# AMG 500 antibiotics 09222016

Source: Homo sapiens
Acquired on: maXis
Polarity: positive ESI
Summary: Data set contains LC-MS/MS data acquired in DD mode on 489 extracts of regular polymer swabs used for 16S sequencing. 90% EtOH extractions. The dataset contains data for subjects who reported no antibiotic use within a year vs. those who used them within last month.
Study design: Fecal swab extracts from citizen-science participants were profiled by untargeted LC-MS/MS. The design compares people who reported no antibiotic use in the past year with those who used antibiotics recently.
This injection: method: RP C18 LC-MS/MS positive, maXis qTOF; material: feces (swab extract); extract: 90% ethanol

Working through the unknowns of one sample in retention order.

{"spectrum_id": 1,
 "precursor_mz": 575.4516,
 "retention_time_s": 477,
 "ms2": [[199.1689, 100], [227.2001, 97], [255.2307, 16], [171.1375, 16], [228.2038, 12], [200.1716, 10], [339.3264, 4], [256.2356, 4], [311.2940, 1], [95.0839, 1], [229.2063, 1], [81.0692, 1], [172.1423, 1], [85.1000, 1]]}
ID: [M+H]+ of C32H62O8; probably CCCCCCCCCCCC(=O)OCCOCCOCCOCCOCCOC(=O)CCCCCCCCC or a near isomer. Class: Glycerolipids.
Peak formulas, by exact mass: 171.1375 = C10H19O2+; 199.1689 = C12H23O2+; 227.2001 = C14H27O2+; 255.2307 = C16H31O2+
Structure candidates for C32H62O8 [M+H]+, most likely first: CCCCCCCCCCCC(=O)OCCOCCOCCOCCOCCOC(=O)CCCCCCCCC: 71%; other: 29%

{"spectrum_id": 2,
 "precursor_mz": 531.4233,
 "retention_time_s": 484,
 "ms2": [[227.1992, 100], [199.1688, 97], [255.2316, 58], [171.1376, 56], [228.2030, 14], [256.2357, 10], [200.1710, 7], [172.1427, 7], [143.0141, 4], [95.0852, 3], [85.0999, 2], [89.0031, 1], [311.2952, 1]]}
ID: Ion formula probably C30H59O7+.
Peak formulas, by exact mass: 171.1376 = C10H19O2+; 199.1688 = C12H23O2+; 227.1992 = C14H27O2+; 255.2316 = C16H31O2+
Structure candidates for C30H58O7 [M+H]+, most likely first: CCCCCCCCCCCC(=O)OCCOCCOCCOCCOC(=O)CCCCCCCCC: 48%; other: 52%

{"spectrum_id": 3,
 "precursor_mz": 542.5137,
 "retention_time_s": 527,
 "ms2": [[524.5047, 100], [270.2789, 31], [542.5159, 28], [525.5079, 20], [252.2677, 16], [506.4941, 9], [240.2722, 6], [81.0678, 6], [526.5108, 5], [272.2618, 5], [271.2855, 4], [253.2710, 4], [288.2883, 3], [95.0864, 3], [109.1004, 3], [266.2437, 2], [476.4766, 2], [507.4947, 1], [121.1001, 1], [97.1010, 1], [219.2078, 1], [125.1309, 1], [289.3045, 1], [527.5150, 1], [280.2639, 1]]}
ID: Composition C33H68NO4+; not identified further. This scan alone may not settle the call.

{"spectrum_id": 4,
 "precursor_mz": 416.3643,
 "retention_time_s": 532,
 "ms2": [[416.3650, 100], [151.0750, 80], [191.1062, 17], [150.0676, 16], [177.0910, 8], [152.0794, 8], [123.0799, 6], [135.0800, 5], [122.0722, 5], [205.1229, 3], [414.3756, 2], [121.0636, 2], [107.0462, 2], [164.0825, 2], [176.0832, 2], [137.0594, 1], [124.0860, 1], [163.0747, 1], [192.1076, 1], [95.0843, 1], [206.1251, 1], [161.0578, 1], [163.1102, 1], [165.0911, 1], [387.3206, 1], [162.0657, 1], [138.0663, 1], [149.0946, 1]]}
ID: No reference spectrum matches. No formula scored well. By mass alone: 151.0750 C9H11O2+, 135.0800 C9H11O+, 123.0799 C8H11O+.

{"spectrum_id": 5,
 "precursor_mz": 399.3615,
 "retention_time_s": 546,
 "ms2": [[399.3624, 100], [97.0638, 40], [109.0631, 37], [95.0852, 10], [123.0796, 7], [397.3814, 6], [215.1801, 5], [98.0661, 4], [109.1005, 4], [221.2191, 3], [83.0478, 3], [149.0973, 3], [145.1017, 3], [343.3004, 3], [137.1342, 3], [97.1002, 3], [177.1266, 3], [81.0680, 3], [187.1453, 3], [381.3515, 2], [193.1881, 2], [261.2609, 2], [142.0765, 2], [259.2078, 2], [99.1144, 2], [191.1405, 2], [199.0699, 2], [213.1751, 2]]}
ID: Composition C28H47O+; not identified further. This scan alone may not settle the call.
Peak formulas, by exact mass: 83.0478 = C5H7O+; 95.0852 = C7H11+; 97.0638 = C6H9O+; 97.1002 = C7H13+; 109.1005 = C8H13+; 123.0796 = C8H11O+; 177.1266 = C12H17O+; 399.3624 = C28H47O+ (precursor)
Structure candidates for C28H46O [M+H]+, most likely first: CCC(C)CCCC(C)C1CCC2C3CCC4=CC(=O)CCC4(C)C3CCC12C: 15%; campest-4-en-3-one, CC(C)C(C)CCC(C)C1CCC2C3CCC4=CC(=O)CCC4(C)C3CCC12C: 10%; CC(C)CCCC(C)C1CCC2C3C(C)CC4=CC(=O)CCC4(C)C3CCC12C: 5%; CCC(CCCC(C)C)C1CCC2C3CCC4=CC(=O)CCC4(C)C3CCC12C: 5%; CCC(CCCC1CCC2C3CCC4=CC(=O)CCC4(C)C3CCC12C)C(C)C: 3%; other: 62%

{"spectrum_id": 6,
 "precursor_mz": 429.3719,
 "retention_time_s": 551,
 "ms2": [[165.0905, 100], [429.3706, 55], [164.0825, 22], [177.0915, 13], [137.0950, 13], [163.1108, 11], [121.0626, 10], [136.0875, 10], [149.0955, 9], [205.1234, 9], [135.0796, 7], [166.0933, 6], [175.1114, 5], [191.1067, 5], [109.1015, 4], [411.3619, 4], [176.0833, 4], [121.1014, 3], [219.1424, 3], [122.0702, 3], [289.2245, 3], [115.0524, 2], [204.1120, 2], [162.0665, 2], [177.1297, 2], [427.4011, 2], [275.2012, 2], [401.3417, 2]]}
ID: Likely formula C29H48O2 ([M+H]+, ion C29H49O2+).
Peak formulas, by exact mass: 109.1015 = C8H13+; 135.0796 = C9H11O+; 137.0950 = C9H13O+; 149.0955 = C10H13O+; 163.1108 = C11H15O+; 164.0825 = C10H12O2+•; 165.0905 = C10H13O2+; 175.1114 = C12H15O+; 411.3619 = C29H47O+ loss of H2O; 429.3706 = C29H49O2+ (precursor)
Structure candidates for C29H48O2 [M+H]+, most likely first: C=C(C)CCCC(C)CCCC(C)CCCC1(C)CCc2c(C)c(O)c(C)c(C)c2O1: 30%; C=C(C)C(CCC(C)CCCC(C)C)CCC1(C)CCc2c(C)c(O)c(C)c(C)c2O1: 3%; other: 67%

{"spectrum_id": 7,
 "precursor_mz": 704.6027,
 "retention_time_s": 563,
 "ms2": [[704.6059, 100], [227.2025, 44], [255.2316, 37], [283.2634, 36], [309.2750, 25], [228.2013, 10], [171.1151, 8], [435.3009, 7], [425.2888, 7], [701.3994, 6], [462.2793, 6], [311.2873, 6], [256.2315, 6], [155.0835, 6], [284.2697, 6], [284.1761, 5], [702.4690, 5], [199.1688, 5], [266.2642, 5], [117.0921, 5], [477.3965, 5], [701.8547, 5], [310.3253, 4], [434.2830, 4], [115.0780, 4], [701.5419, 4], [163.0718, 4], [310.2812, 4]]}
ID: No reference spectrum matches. No formula scored well. By mass alone: 171.1151 C13H15+.

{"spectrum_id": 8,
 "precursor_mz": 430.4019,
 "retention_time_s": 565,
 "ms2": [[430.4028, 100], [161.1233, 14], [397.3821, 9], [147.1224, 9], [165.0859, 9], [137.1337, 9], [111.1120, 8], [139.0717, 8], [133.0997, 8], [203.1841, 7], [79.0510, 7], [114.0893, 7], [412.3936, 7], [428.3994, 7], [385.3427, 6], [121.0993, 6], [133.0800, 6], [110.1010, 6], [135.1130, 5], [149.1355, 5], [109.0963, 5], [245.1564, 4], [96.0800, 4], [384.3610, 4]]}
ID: Ion formula probably C29H52NO+. This scan alone may not settle the call.

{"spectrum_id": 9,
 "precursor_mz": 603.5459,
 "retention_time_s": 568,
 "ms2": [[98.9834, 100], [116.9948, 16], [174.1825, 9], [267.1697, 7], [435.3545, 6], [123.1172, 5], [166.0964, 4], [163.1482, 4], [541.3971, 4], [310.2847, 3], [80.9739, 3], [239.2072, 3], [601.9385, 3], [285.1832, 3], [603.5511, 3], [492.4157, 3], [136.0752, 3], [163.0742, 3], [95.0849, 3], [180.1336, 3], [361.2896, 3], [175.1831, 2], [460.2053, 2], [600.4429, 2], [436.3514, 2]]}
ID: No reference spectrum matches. Formula candidates: C36H76O4P+ 0.42.

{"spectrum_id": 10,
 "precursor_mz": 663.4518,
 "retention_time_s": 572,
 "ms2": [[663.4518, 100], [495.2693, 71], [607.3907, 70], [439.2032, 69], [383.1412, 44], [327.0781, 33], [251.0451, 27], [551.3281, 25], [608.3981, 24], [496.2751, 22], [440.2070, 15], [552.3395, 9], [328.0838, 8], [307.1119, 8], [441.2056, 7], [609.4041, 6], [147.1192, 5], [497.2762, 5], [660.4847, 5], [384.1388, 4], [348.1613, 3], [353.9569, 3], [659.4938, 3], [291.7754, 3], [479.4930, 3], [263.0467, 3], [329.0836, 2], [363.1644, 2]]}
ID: Likely Tris(2,4-di-tert-butylphenyl)phosphate, CC(C)(C)c1ccc(OP(=O)(Oc2ccc(C(C)(C)C)cc2C(C)(C)C)Oc2ccc(C(C)(C)C)cc2C(C)(C)C)c(C(C)(C)C)c1 (C42H63O4P, [M+H]+).

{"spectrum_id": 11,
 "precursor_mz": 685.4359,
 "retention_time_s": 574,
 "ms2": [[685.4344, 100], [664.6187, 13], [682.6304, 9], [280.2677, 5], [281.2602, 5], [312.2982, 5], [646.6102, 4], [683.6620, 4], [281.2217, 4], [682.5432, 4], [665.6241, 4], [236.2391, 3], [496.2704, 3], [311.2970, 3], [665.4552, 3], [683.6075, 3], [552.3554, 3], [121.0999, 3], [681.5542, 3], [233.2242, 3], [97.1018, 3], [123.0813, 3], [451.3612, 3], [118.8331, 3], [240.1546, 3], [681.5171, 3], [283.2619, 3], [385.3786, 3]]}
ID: Composition C42H63NaO4P+; not identified further. This ion alone may not settle the call.

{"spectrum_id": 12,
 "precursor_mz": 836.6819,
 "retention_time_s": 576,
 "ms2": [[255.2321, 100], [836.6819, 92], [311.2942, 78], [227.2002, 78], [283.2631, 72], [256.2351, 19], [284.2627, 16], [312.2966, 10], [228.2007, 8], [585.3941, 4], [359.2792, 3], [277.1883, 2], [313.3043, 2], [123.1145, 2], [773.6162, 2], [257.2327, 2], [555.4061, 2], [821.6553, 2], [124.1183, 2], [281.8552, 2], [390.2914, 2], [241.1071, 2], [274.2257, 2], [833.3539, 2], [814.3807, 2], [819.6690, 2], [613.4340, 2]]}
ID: Ion formula probably C46H94NO11+.
Peak formulas, by exact mass: 227.2002 = C14H27O2+; 283.2631 = C18H35O2+; 311.2942 = C20H39O2+; 836.6819 = C46H94NO11+ (precursor)

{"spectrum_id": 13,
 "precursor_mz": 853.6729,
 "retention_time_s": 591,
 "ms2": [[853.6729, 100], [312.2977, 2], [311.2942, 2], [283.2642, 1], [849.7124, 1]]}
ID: Ion formula probably C48H94NaO10+. This ion alone may not settle the call.

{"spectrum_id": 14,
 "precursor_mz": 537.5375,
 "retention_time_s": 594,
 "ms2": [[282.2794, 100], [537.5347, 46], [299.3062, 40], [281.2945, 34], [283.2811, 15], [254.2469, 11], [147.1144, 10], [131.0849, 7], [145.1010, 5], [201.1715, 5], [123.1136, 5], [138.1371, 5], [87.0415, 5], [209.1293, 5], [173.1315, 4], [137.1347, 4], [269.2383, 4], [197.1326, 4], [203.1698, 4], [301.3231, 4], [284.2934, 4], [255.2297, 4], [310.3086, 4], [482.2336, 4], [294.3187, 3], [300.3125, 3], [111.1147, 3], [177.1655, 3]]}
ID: Composition C34H69N2O2+; not identified further. This scan alone may not settle the call.

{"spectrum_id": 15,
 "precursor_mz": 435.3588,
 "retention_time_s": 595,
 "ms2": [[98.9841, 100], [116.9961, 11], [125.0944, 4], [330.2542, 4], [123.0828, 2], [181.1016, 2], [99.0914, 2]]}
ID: Tentatively Tris(2-ethylhexyl)phosphate, CCCCC(CC)COP(=O)(OCC(CC)CCCC)OCC(CC)CCCC (C24H51O4P, [M+H]+). Class: Organic phosphoric acids and derivatives.
Peak formulas, by exact mass: 98.9841 = H4O4P+; 125.0944 = C8H13O+
Structure candidates for C24H51O4P [M+H]+, most likely first: Tris(2-ethylhexyl)phosphate, CCCCC(CC)COP(=O)(OCC(CC)CCCC)OCC(CC)CCCC: 61%; didodecyl hydrogen phosphate, CCCCCCCCCCCCOP(=O)(O)OCCCCCCCCCCCC: 6%; trioctyl phosphate, CCCCCCCCOP(=O)(OCCCCCCCC)OCCCCCCCC: 5%; other: 28%

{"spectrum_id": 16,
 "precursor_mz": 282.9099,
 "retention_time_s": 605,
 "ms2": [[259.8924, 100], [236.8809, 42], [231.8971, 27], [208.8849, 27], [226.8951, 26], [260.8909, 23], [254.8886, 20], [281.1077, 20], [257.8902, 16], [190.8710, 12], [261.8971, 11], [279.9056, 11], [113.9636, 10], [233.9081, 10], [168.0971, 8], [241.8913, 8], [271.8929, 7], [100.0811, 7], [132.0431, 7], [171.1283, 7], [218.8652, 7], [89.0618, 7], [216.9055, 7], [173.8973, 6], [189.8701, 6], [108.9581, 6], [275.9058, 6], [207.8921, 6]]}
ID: Reads as inorganic or metal-containing ion.

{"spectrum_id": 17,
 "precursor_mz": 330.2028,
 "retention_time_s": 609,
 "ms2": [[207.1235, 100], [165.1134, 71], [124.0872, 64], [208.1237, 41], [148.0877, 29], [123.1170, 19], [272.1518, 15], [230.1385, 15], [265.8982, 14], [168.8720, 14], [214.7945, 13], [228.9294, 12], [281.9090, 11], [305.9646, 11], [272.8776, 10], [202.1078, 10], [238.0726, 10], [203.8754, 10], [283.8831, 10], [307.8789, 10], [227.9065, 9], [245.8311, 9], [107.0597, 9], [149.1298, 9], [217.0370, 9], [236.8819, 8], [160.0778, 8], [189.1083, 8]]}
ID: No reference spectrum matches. Formula candidates: C15H28N3O5+ 0.10. By mass alone: 123.1170 C9H15+, 107.0597 C6H7N2+.

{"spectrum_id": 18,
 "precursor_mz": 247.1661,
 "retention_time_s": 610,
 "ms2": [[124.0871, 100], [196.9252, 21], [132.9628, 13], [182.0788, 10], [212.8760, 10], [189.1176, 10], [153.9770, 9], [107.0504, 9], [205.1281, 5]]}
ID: Ion formula probably C12H19N6+. This scan alone may not settle the call.
Peak formulas, by exact mass: 124.0871 = C6H10N3+

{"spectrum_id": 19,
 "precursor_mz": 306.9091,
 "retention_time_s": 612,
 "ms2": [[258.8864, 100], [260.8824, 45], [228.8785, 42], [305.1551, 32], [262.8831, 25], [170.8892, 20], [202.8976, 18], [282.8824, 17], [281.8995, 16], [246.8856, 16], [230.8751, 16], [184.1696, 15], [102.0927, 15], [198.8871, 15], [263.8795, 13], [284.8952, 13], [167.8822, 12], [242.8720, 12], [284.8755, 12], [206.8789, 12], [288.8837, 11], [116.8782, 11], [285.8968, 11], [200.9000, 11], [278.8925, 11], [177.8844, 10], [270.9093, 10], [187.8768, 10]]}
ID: Ion formula probably C8H7Cl4O4+. Some main peaks are unassigned, so the spectrum may be mixed.
